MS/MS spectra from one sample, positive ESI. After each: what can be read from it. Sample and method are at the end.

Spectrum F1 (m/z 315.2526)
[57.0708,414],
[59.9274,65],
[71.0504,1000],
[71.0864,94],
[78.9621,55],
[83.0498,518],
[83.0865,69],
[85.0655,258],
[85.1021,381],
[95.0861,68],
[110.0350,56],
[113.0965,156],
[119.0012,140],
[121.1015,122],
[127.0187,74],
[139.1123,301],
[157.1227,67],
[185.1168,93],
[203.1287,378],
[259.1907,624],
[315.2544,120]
[M+H]+ of C18H34O4; probably Dibutyl sebacate, CCCCOC(=O)CCCCCCCCC(=O)OCCCC or a near isomer. Class: Fatty Acyls. (p = 0.77). It comes off at 11.9 min.
Ranked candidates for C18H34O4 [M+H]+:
- Dibutyl sebacate, CCCCOC(=O)CCCCCCCCC(=O)OCCCC: 41%
- 10-octoxy-10-oxodecanoic acid, CCCCCCCCOC(=O)CCCCCCCCC(=O)O: 9%
- bis(2-methylpropyl) decanedioate, CC(C)COC(=O)CCCCCCCCC(=O)OCC(C)C: 4%
- none of these: 46%
Peak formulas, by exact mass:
- 57.0708 = C4H9+
- 71.0504 = C4H7O+
- 71.0864 = C5H11+
- 83.0498 = C5H7O+
- 83.0865 = C6H11+
- 85.0655 = C5H9O+
- 85.1021 = C6H13+
- 95.0861 = C7H11+
- 113.0965 = C7H13O+
- 121.1015 = C9H13+
- 139.1123 = C9H15O+
- 157.1227 = C9H17O2+
- 203.1287 = C10H19O4+
- 259.1907 = C14H27O4+ loss of C4H8
- 315.2544 = C18H35O4+ precursor

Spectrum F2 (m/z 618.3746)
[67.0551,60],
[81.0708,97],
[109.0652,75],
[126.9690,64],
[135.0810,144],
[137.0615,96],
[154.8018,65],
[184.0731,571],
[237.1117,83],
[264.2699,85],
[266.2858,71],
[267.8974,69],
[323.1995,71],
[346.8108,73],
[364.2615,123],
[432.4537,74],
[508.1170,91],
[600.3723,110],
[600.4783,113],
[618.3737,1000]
By mass alone: 135.0810 C9H11O+, 109.0652 C7H9O+, 81.0708 C6H9+, 67.0551 C5H7+. Tentative formulas, best first: C33H52N3O8+, score 0.09. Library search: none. It comes off at 12.0 min.

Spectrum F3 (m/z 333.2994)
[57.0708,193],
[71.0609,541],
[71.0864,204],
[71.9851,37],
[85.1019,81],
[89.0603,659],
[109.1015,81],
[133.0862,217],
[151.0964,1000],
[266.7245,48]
Tentatively 2-[2-(2-tridecoxyethoxy)ethoxy]ethanol, CCCCCCCCCCCCCOCCOCCOCCO or a related isomer (C19H40O4, [M+H]+). Class: Organooxygen compounds. (p = 0.61). It comes off at 12.0 min.
Ranked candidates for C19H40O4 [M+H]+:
- 2-[2-(2-tridecoxyethoxy)ethoxy]ethanol, CCCCCCCCCCCCCOCCOCCOCCO: 61%
- none of these: 39%
Peak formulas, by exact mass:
- 57.0708 = C4H9+
- 71.0864 = C5H11+
- 85.1019 = C6H13+
- 109.1015 = C8H13+
- 151.0964 = C6H15O4+

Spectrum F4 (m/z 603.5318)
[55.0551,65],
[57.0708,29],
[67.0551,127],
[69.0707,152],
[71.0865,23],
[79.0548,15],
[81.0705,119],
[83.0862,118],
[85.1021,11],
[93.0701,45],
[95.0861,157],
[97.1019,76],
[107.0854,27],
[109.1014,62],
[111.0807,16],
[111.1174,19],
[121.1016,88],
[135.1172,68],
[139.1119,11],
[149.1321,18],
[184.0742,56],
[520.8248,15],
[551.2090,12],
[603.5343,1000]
By mass alone: 135.1172 C10H15+, 121.1016 C9H13+, 111.1174 C8H15+, 111.0807 C7H11O+, 109.1014 C8H13+, 107.0854 C8H11+, 97.1019 C7H13+, 95.0861 C7H11+, 93.0701 C7H9+, 85.1021 C6H13+, 83.0862 C6H11+, 81.0705 C6H9+, 79.0548 C6H7+, 71.0865 C5H11+, 69.0707 C5H9+, 67.0551 C5H7+, 55.0551 C4H7+. Tentative formulas, best first: C39H71O4+, score 0.35; C34H71N2O6+, score 0.23; C37H72NaO4+, score 0.09. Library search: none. It comes off at 12.0 min.

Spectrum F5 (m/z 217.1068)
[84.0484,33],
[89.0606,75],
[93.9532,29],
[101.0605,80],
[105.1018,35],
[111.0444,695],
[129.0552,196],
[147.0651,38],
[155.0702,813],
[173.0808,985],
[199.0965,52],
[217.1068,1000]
Ion formula C10H17O5+; adduct and structure open. This scan alone may not settle the call. (p = 0.97). It comes off at 12.0 min.
Peak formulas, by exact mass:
- 89.0606 = C4H9O2+
- 101.0605 = C5H9O2+
- 111.0444 = C6H7O2+
- 129.0552 = C6H9O3+ loss of C4H8O2
- 155.0702 = C8H11O3+ loss of C2H6O2
- 173.0808 = C8H13O4+ loss of C2H4O
- 199.0965 = C10H15O4+ loss of H2O
- 217.1068 = C10H17O5+ precursor

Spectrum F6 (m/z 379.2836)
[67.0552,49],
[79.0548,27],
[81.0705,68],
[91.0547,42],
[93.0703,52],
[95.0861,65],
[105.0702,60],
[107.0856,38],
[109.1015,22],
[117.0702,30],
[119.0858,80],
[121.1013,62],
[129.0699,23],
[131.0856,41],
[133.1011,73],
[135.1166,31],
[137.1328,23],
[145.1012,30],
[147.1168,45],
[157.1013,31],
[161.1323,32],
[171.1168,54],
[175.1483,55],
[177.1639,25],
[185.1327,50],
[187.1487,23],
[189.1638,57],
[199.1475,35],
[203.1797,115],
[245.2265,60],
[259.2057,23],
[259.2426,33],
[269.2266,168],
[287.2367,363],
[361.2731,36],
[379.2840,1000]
Ion formula C23H39O4+; adduct and structure open. (p = 1.00). It comes off at 12.0 min.
Peak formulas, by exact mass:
- 67.0552 = C5H7+
- 79.0548 = C6H7+
- 81.0705 = C6H9+
- 91.0547 = C7H7+
- 93.0703 = C7H9+
- 95.0861 = C7H11+
- 105.0702 = C8H9+
- 107.0856 = C8H11+
- 109.1015 = C8H13+
- 117.0702 = C9H9+
- 119.0858 = C9H11+
- 121.1013 = C9H13+
- 129.0699 = C10H9+
- 131.0856 = C10H11+
- 133.1011 = C10H13+
- 135.1166 = C10H15+
- 137.1328 = C10H17+
- 145.1012 = C11H13+
- 147.1168 = C11H15+
- 157.1013 = C12H13+
- 161.1323 = C12H17+
- 171.1168 = C13H15+
- 175.1483 = C13H19+
- 177.1639 = C13H21+
- 185.1327 = C14H17+
- 187.1487 = C14H19+
- 189.1638 = C14H21+
- 203.1797 = C15H23+
- 245.2265 = C18H29+
- 259.2057 = C18H27O+
- 259.2426 = C19H31+
- 269.2266 = C20H29+
- 379.2840 = C23H39O4+ precursor

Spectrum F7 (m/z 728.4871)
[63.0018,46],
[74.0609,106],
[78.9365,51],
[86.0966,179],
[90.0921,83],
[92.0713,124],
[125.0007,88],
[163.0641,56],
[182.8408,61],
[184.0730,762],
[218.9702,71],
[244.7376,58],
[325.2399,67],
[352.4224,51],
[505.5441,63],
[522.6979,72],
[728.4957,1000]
By mass alone: 92.0713 C3H10NO2+, 90.0921 C4H12NO+, 86.0966 C5H12N+, 74.0609 C3H8NO+. Tentative formulas, best first: C39H71NO9P+, score 0.20. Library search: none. It comes off at 12.0 min.

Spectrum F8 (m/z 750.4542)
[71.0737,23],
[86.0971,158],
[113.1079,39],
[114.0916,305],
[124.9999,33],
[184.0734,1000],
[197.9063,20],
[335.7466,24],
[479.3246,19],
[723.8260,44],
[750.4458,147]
By mass alone: 114.0916 C6H12NO+, 86.0971 C5H12N+. Tentative formulas, best first: C37H69NO12P+, score 0.48; C42H65NNaO9+, score 0.09. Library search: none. It comes off at 12.0 min.

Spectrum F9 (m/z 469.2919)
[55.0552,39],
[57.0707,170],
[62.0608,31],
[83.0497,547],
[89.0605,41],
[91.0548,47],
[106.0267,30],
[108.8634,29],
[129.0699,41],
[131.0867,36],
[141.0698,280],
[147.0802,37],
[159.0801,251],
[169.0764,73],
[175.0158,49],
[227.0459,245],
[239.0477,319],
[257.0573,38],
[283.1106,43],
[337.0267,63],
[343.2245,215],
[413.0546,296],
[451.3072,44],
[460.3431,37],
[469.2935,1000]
By mass alone: 131.0867 C10H11+, 129.0699 C10H9+, 91.0548 C7H7+, 89.0605 C4H9O2+, 83.0497 C5H7O+, 62.0608 C2H8NO+, 57.0707 C4H9+. No confident formula. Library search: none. It comes off at 12.0 min.

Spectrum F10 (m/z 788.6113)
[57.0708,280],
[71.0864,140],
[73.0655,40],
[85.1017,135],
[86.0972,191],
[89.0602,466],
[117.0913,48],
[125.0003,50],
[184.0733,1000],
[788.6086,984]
By mass alone: 89.0602 C4H9O2+, 86.0972 C5H12N+, 85.1017 C6H13+, 71.0864 C5H11+. Commonly read as 89.0602 (polyethylene glycol unit), though other structures fit. No confident formula. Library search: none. It comes off at 12.0 min.

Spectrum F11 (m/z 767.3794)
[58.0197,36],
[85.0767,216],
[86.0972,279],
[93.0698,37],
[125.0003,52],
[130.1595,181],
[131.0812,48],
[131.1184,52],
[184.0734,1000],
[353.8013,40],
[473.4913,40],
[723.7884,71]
By mass alone: 131.1184 C6H15N2O+, 130.1595 C8H20N+, 86.0972 C5H12N+, 85.0767 C4H9N2+. No confident formula. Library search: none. It comes off at 12.0 min.

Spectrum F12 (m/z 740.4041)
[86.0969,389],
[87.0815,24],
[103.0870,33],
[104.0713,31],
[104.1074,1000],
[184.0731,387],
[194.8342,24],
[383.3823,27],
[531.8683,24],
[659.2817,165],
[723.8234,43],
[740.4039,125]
By mass alone: 104.1074 C5H14NO+, 86.0969 C5H12N+. Commonly read as 104.1074 (choline), though other structures fit. No confident formula. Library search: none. It comes off at 12.0 min.

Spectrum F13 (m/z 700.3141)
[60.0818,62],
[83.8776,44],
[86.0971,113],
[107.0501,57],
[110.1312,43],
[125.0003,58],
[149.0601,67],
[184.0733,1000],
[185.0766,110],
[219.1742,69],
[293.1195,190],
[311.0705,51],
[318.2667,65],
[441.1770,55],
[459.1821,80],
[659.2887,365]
By mass alone: 107.0501 C7H7O+, 86.0971 C5H12N+. No confident formula. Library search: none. It comes off at 12.0 min.

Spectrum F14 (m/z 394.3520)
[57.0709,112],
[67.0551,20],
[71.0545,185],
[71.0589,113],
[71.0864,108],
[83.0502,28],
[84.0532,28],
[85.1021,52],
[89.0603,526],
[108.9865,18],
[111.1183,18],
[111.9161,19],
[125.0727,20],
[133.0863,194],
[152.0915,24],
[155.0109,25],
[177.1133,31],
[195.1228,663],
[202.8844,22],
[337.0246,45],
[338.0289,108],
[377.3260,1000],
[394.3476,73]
C21H48NO5+; most likely C21H44O5 as [M+NH4]+. No structure assigned. Class: Organooxygen compounds. (p = 0.91). It comes off at 12.0 min.
Ranked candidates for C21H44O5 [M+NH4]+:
- 2-[2-[2-(2-tridecoxyethoxy)ethoxy]ethoxy]ethanol, CCCCCCCCCCCCCOCCOCCOCCOCCO: 13%
- 2-[2-[2-[2-(11-methyldodecoxy)ethoxy]ethoxy]ethoxy]ethanol, CC(C)CCCCCCCCCCOCCOCCOCCOCCO: 3%
- none of these: 84%
Peak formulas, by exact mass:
- 57.0709 = C4H9+
- 71.0864 = C5H11+
- 85.1021 = C6H13+
- 195.1228 = C8H19O5+

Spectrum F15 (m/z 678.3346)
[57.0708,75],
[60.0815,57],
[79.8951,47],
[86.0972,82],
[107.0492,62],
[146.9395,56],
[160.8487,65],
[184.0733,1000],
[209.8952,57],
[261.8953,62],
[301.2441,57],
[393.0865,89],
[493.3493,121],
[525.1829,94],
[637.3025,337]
Best ion formula, uncertain: C35H54NO8P2+. Another ion of the same compound would help confirm this. (p = 0.51). It comes off at 12.0 min.
Peak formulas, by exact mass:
- 57.0708 = C4H9+
- 60.0815 = C3H10N+
- 86.0972 = C5H12N+
- 107.0492 = C7H7O+
- 146.9395 = C3HO3P2+
- 393.0865 = C15H23O8P2+
- 525.1829 = C25H35O8P2+

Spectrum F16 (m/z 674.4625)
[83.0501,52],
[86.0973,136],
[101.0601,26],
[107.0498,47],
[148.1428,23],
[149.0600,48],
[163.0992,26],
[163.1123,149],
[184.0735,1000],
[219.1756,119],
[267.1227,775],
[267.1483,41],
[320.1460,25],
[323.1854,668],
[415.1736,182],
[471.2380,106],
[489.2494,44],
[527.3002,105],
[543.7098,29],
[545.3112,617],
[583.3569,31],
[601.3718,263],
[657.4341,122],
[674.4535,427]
By mass alone: 163.1123 C11H15O+, 86.0973 C5H12N+, 83.0501 C5H7O+. No confident formula. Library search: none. It comes off at 12.0 min.

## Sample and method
Sample origin: Mus musculus
Instrument: Q Exactive
Genotype: wild type
Material: whole brain
Extract: chloroform lipid extract, 3x diluted
Method: reverse phase LC, Q Exactive, positive mode
Project: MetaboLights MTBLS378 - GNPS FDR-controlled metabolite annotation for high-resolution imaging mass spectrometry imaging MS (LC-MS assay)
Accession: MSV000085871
